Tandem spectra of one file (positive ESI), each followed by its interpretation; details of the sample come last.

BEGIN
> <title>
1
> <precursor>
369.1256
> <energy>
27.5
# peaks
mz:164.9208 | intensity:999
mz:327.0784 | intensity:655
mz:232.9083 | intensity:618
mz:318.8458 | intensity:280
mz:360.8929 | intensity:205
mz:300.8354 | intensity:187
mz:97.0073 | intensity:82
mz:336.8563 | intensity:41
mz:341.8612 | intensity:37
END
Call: The ion is C21H22O4P+. A better scan would help confirm this. Much of the strong signal is not assigned to this ion. The spectrum may be mixed. Eluted at 2076 s.

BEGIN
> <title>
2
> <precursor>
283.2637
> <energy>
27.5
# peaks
mz:283.2636 | intensity:999 | ion:C18H35O2+ (precursor)
mz:95.0861 | intensity:476 | ion:C7H11+ (loss of C11H24O2)
mz:109.1017 | intensity:327 | ion:C8H13+ (loss of C10H22O2)
mz:81.0706 | intensity:308 | ion:C6H9+
mz:83.0862 | intensity:308 | ion:C6H11+
mz:69.0707 | intensity:229 | ion:C5H9+
mz:97.1018 | intensity:208 | ion:C7H13+ (loss of C11H22O2)
mz:89.0603 | intensity:194
mz:164.9211 | intensity:185
mz:121.1015 | intensity:157 | ion:C9H13+ (loss of C9H22O2)
mz:135.1172 | intensity:154 | ion:C10H15+ (loss of C8H20O2)
mz:97.0058 | intensity:152
mz:107.0858 | intensity:147 | ion:C8H11+ (loss of C10H24O2)
mz:97.0090 | intensity:141
END
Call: C18H35O2+; most likely C18H34O2 as [M+H]+. No structure assigned. Eluted at 2075 s.

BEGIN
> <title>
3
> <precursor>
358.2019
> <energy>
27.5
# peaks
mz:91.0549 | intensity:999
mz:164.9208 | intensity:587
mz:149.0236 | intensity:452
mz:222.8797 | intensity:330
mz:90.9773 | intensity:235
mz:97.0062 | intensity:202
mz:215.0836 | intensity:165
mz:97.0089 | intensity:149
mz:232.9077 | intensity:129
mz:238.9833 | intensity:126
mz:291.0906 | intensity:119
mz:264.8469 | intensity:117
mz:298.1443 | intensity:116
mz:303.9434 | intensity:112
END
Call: Tentative composition C21H28NO4+. Much of the strong signal is not assigned to this ion. Eluted at 2074 s.

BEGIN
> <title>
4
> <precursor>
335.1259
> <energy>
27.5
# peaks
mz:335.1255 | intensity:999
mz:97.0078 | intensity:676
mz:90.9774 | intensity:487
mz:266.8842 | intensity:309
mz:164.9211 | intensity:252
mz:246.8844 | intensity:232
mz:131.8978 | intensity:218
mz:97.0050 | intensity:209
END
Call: The ion is C19H20NaO4+. This ion alone may not settle the call. Much of the strong signal is not assigned to this ion. Eluted at 2075 s.

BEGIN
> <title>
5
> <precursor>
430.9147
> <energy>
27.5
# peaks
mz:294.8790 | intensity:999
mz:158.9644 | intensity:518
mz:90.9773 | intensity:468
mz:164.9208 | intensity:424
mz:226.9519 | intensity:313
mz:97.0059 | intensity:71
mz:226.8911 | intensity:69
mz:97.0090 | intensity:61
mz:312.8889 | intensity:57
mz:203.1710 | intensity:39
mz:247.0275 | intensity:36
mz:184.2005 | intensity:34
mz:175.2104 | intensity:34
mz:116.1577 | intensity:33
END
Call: Likely inorganic or metal-containing ion. The spectrum may be mixed. Eluted at 2075 s.

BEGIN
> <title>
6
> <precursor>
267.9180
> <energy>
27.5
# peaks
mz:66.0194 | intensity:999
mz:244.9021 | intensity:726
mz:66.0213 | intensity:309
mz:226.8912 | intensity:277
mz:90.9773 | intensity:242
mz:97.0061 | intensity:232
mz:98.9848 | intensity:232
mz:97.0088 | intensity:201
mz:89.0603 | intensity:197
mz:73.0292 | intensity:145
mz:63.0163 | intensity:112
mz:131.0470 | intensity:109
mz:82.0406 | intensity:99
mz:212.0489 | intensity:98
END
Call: Likely inorganic or metal-containing ion. A better scan would help confirm this. The spectrum may be mixed. Eluted at 2076 s.

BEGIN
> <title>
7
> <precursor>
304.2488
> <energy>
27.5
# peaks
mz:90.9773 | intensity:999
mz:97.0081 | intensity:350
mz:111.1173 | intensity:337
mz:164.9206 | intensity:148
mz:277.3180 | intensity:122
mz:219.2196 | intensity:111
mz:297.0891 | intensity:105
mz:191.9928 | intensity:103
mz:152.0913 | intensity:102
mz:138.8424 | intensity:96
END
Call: Tentative composition C16H34NO4+. A better scan would help confirm this. Much of the strong signal is not assigned to this ion. The spectrum may be mixed. Eluted at 2073 s.

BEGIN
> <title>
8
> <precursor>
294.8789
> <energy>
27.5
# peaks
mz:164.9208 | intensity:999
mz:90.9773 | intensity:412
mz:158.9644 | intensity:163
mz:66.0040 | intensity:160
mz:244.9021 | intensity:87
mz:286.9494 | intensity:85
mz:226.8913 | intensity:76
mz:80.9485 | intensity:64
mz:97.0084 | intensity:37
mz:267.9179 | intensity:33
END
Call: Likely inorganic or metal-containing ion. Eluted at 2074 s.

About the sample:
Organism or sample type: Homo sapiens
MS platform: Thermo Q Exactive Orbitrap
Study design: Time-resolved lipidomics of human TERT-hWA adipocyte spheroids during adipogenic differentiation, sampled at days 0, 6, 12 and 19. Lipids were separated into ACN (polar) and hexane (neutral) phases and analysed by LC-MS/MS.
Sample metadata: time: day 6; treatment: adipogenic differentiation cocktail; material: Adipocyte spheroids; extract: ACN phase; strain: TERT-hWA; method: ACN phase; reversed phase C18; positive mode
Title: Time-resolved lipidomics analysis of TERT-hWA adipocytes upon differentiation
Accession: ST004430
